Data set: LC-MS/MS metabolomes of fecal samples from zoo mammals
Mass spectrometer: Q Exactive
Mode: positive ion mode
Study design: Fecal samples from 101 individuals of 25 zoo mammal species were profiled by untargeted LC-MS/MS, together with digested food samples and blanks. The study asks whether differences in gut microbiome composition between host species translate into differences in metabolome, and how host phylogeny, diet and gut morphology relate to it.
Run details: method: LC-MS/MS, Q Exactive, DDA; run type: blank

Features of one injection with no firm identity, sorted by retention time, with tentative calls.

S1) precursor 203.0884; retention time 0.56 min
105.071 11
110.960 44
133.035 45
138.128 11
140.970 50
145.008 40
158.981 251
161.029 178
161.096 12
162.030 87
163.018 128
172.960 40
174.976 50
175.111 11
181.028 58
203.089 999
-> Ion formula C7H16NaO5+; adduct and structure open. This ion alone may not settle the call.

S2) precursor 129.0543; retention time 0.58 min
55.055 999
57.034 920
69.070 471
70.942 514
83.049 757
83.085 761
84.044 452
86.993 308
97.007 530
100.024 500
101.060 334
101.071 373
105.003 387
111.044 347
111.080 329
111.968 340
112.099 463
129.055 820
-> Ion formula C6H9O3+; adduct and structure open.

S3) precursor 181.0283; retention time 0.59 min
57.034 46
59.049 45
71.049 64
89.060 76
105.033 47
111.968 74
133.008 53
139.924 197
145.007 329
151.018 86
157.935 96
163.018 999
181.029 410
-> Neutral losses: H2O to 163.018, 2 H2O to 145.007. Small ions: 89.060 C4H9O2+.

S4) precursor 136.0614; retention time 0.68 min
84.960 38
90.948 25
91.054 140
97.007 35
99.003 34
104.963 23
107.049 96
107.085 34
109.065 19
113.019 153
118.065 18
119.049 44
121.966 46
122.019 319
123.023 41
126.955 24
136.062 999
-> Ion formula probably C5H6N5+. A better scan would help confirm this.

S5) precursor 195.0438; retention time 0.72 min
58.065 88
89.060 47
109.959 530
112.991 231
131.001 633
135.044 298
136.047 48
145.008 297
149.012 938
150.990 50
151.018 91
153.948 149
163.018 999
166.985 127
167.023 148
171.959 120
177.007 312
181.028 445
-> Reads as calcium adduct ion (CaC7H11N2O2+).

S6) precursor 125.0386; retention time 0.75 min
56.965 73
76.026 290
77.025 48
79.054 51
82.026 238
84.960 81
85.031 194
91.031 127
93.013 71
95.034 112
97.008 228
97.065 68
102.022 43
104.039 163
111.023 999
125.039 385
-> Reads as metal adduct ion.

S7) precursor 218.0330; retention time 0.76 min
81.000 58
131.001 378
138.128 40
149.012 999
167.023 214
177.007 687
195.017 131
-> Reads as metal adduct ion.

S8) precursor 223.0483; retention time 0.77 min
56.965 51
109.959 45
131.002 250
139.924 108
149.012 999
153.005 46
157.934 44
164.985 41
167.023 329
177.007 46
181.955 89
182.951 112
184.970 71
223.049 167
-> Reads as metal adduct ion.

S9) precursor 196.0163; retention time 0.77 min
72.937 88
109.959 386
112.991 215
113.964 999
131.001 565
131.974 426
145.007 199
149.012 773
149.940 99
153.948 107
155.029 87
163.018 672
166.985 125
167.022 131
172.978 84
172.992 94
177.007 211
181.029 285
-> Reads as inorganic or metal-containing ion.

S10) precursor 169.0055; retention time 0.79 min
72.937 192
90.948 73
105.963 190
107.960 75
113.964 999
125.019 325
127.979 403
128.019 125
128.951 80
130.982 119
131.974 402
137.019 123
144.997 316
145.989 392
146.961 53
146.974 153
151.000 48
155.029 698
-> Reads as iron adduct ion (FeC5H9N2O+).

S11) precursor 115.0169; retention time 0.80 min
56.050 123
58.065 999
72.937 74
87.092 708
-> Unknown.

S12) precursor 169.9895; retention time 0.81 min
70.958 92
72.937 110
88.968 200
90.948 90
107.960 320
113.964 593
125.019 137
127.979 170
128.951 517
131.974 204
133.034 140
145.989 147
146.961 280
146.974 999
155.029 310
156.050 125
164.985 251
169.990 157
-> Reads as inorganic or metal-containing ion.

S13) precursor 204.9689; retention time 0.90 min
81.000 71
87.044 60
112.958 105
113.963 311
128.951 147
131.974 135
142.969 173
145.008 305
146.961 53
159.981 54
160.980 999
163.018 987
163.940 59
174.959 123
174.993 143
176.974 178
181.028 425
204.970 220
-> Neutral losses: CO to 176.974, CH2O to 174.959, CO2 to 160.980.

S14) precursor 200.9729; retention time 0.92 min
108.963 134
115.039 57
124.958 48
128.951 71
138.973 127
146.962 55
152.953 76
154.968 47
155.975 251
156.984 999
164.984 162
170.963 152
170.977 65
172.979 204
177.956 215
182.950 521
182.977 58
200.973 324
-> Reads as inorganic or metal-containing ion.

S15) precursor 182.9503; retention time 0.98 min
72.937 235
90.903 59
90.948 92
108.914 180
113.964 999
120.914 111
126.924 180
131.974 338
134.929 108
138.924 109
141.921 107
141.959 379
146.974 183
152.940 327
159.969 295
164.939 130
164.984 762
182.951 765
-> Reads as iron adduct ion (FeC3H8O3Cl+).

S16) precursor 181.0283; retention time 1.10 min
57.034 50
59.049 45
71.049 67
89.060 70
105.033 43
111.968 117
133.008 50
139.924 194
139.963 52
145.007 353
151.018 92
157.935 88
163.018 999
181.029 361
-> Neutral losses: H2O to 163.018, 2 H2O to 145.007. Small ions: 89.060 C4H9O2+, 57.034 C3H5O+.

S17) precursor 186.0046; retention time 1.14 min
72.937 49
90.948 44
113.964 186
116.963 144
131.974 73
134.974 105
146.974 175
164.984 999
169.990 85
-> Reads as inorganic or metal-containing ion.

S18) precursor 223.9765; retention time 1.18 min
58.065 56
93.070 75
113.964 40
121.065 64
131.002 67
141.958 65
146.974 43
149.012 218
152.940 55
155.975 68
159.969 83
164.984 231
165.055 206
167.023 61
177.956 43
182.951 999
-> Reads as inorganic or metal-containing ion.

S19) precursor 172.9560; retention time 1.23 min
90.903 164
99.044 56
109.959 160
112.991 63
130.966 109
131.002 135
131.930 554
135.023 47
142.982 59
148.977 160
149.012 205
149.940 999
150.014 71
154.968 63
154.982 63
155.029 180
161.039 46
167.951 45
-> Reads as inorganic or metal-containing ion.

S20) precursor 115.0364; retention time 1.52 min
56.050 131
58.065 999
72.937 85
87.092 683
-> No annotation.

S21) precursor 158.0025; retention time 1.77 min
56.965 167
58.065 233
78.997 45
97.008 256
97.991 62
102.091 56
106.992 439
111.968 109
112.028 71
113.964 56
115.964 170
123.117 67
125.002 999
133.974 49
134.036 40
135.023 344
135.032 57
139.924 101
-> No confident match or formula.

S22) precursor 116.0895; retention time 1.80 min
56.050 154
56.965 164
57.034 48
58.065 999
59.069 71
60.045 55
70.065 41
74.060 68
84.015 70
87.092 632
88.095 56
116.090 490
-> [M+H]+ of C5H10N2O; best candidate, uncertain: 1,3-Dimethyl-2-imidazolidinone, CN1CCN(C)C1=O. What was isolated is the M+1 isotope of that ion.

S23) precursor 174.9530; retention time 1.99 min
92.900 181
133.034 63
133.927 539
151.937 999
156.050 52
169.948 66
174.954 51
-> Reads as inorganic or metal-containing ion.

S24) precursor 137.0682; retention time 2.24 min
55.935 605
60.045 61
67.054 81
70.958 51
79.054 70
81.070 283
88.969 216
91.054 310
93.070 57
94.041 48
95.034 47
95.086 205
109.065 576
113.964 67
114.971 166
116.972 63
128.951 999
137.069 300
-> Small ions: 67.054 C5H7+, 60.045 C2H6NO+.

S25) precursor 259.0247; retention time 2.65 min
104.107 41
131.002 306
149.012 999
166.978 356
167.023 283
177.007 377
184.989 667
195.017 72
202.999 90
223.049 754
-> Reads as metal adduct ion.
